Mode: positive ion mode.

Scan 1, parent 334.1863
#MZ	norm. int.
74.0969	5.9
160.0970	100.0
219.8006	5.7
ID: Best ion formula, uncertain: C15H28NO7+. Another ion of the same compound would help confirm this. Elutes at 60 s.
Fragment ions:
- 160.0970 C7H14NO3+
- 74.0969 C4H12N+

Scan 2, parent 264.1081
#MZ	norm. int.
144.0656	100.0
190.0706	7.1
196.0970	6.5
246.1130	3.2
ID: Likely formula C10H17NO7 ([M+H]+, ion C10H18NO7+). Elutes at 67 s.
Candidates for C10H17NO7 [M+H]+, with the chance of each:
- 0.10 CC(O)C(NC(CCCC(=O)O)C(=O)O)C(=O)O
- 0.08 2-acetamido-5-(2,3-dihydroxypropoxy)-5-oxopentanoic acid, CC(=O)NC(CCC(=O)OCC(O)CO)C(=O)O
- 0.82 other
Fragment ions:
- 190.0706 C7H12NO5+ (loss of C3H6O2)
- 144.0656 C6H10NO3+

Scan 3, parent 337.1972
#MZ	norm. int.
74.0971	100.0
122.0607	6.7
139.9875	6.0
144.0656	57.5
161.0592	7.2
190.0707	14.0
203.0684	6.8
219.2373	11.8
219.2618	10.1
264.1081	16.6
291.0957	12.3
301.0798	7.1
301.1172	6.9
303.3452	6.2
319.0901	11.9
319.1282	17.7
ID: Fragments with one fitting formula: 144.0656 C6H10NO3+, 122.0607 C7H8NO+, 74.0971 C4H12N+. Ranked ion formulas (unconfirmed): C14H29N2O7+, score 0.35. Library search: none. Elutes at 68 s.

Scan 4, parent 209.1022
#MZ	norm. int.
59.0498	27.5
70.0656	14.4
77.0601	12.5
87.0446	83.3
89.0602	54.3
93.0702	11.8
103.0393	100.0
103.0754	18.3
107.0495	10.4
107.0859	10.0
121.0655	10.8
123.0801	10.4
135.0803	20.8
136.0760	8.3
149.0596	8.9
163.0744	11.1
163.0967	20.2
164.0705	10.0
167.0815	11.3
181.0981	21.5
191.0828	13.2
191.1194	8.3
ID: Mass differences fit CH2O2 to 163.0967, C5H8O4 to 77.0601. Fragments with one fitting formula: 167.0815 C8H11N2O2+, 163.0967 C7H15O4+, 136.0760 C8H10NO+, 103.0754 C5H11O2+, 103.0393 C4H7O3+, 89.0602 C4H9O2+, 87.0446 C4H7O2+, 77.0601 C3H9O2+, 70.0656 C4H8N+, 59.0498 C3H7O+. No confident formula. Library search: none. Elutes at 85 s.

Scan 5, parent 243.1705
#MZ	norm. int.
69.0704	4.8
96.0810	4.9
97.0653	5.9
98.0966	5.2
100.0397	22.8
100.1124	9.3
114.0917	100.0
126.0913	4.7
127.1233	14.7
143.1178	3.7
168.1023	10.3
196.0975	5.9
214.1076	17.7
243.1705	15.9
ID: Likely formula C12H22N2O3 ([M+H]+, ion C12H23N2O3+). Elutes at 122 s.
Candidates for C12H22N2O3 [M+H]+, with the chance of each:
- 0.19 1-(6-aminohexanoylamino)cyclopentane-1-carboxylic acid, NCCCCCC(=O)NC1(C(=O)O)CCCC1
- 0.81 other
Fragment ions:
- 243.1705 C12H23N2O3+ precursor
- 168.1023 C9H14NO2+ (loss of C3H9NO)
- 127.1233 C7H15N2+
- 126.0913 C7H12NO+
- 114.0917 C6H12NO+
- 100.1124 C6H14N+
- 100.0397 C4H6NO2+
- 98.0966 C6H12N+
- 97.0653 C6H9O+
- 96.0810 C6H10N+
- 69.0704 C5H9+

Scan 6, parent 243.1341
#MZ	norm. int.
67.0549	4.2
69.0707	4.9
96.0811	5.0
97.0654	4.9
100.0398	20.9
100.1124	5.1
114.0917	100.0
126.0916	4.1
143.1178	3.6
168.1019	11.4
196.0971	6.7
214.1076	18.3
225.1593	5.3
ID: Best ion formula, uncertain: C11H19N2O4+. Elutes at 123 s.
Fragment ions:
- 214.1076 C10H16NO4+ (loss of CH3N)
- 196.0971 C10H14NO3+ (loss of CH5NO)
- 168.1019 C9H14NO2+ (loss of C2H5NO2)
- 126.0916 C7H12NO+
- 114.0917 C6H12NO+
- 100.1124 C6H14N+
- 100.0398 C4H6NO2+
- 97.0654 C6H9O+
- 96.0811 C6H10N+
- 69.0707 C5H9+
- 67.0549 C5H7+

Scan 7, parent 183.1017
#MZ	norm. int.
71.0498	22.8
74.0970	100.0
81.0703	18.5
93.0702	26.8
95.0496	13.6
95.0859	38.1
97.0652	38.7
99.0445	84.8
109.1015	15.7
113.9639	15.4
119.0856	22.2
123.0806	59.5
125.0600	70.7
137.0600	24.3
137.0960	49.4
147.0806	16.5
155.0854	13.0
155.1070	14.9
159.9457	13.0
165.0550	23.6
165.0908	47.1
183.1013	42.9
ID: The ion is C10H15O3+. Elutes at 145 s.
Fragment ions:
- 183.1013 C10H15O3+ precursor
- 165.0908 C10H13O2+ (loss of H2O)
- 155.1070 C9H15O2+ (loss of CO)
- 147.0806 C10H11O+ (loss of 2 H2O)
- 137.0960 C9H13O+ (loss of CH2O2)
- 137.0600 C8H9O2+ (loss of C2H6O)
- 125.0600 C7H9O2+ (loss of C3H6O)
- 123.0806 C8H11O+ (loss of C2H4O2)
- 119.0856 C9H11+ (loss of CH2O2 + H2O)
- 109.1015 C8H13+ (loss of C2H2O3)
- 99.0445 C5H7O2+ (loss of C5H8O)
- 97.0652 C6H9O+ (loss of C4H6O2)
- 95.0859 C7H11+ (loss of C3H4O3)
- 95.0496 C6H7O+ (loss of C4H8O2)
- 93.0702 C7H9+ (loss of C3H6O3)
- 81.0703 C6H9+
- 71.0498 C4H7O+

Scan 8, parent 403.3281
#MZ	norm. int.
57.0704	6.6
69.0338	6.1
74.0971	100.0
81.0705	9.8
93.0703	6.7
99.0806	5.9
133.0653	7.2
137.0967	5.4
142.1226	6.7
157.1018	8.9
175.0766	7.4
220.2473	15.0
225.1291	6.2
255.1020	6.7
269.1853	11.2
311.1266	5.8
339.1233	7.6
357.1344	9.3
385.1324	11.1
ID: Fragments with one fitting formula: 157.1018 C12H13+, 142.1226 C8H16NO+, 137.0967 C9H13O+, 99.0806 C6H11O+, 93.0703 C7H9+, 81.0705 C6H9+, 74.0971 C4H12N+, 69.0338 C4H5O+, 57.0704 C4H9+. No confident formula. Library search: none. Elutes at 186 s.

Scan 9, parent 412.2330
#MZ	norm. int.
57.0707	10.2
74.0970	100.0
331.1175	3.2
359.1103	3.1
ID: Fragments with one fitting formula: 74.0970 C4H12N+. Ranked ion formulas (unconfirmed): C21H34NO7+, score 0.40. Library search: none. Elutes at 217 s.

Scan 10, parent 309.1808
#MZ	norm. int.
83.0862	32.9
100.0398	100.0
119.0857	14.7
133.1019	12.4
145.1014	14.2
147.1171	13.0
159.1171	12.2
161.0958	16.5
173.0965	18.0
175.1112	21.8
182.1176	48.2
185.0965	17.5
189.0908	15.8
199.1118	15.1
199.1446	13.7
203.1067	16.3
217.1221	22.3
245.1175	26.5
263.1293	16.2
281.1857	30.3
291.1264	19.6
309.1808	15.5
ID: Best ion formula, uncertain: C16H25N2O4+. Another ion of the same compound would help confirm this. Elutes at 231 s.
Fragment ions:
- 309.1808 C16H25N2O4+ precursor
- 263.1293 C15H19O4+ (loss of CH6N2)
- 245.1175 C15H17O3+ (loss of CH8N2O)
- 217.1221 C14H17O2+ (loss of C2H8N2O2)
- 203.1067 C13H15O2+
- 199.1446 C10H19N2O2+
- 199.1118 C14H15O+
- 189.0908 C12H13O2+
- 185.0965 C13H13O+
- 182.1176 C10H16NO2+
- 173.0965 C12H13O+
- 161.0958 C11H13O+
- 159.1171 C12H15+
- 147.1171 C11H15+
- 145.1014 C11H13+
- 133.1019 C10H13+
- 119.0857 C9H11+
- 100.0398 C4H6NO2+
- 83.0862 C6H11+

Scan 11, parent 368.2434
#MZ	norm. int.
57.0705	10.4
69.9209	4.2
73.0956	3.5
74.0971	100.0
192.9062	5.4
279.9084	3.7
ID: Best ion formula, uncertain: C20H34NO5+. Elutes at 320 s.
Fragment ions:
- 74.0971 C4H12N+
- 57.0705 C4H9+

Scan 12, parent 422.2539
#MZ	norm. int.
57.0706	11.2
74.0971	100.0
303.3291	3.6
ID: Fragments with one fitting formula: 74.0971 C4H12N+. Ranked ion formulas (unconfirmed): C23H36NO6+, score 0.37. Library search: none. Elutes at 329 s.

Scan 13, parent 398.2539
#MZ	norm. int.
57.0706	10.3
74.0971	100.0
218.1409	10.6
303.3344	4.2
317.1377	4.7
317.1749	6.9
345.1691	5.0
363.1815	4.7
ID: Ranked ion formulas (unconfirmed): C21H36NO6+, score 0.60. If C21H36NO6+: assigned ions: 317.1749 C19H25O4+, 74.0971 C4H12N+, 57.0706 C4H9+. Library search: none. Elutes at 355 s.

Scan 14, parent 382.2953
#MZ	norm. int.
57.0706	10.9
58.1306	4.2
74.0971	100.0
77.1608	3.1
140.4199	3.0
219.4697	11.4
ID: The ion is C22H40NO4+. Elutes at 419 s.
Fragment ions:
- 74.0971 C4H12N+
- 57.0706 C4H9+

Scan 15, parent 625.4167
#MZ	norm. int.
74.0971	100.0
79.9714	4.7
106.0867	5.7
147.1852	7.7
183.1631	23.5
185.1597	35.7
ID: Fragments with one fitting formula: 106.0867 C4H12NO2+, 74.0971 C4H12N+. No confident formula. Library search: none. Elutes at 443 s.

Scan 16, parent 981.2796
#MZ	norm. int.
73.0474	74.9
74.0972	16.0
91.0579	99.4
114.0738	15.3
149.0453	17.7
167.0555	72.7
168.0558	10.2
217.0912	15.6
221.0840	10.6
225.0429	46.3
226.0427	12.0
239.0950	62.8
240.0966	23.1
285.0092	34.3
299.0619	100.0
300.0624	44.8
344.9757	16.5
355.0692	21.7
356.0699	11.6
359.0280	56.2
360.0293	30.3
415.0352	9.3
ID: Reads as siloxane background ion. Elutes at 655 s.

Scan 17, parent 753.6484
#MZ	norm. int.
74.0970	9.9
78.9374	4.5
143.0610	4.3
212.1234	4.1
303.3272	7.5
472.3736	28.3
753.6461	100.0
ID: Fragments with one fitting formula: 143.0610 C9H7N2+, 74.0970 C4H12N+. No confident formula. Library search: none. Elutes at 694 s.

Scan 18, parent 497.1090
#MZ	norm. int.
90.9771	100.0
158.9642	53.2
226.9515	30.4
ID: Reads as inorganic or metal-containing ion. Elutes at 836 s.

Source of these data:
Source given for the study: environmental samples
MS platform: Q Exactive HF
Preparation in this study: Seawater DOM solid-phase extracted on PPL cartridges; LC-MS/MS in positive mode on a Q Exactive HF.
Extract: PPL solid-phase extraction
Setting: incubation experiment E2
Material: seawater dissolved organic matter
Method: LC-MS/MS positive mode, Q Exactive HF
Data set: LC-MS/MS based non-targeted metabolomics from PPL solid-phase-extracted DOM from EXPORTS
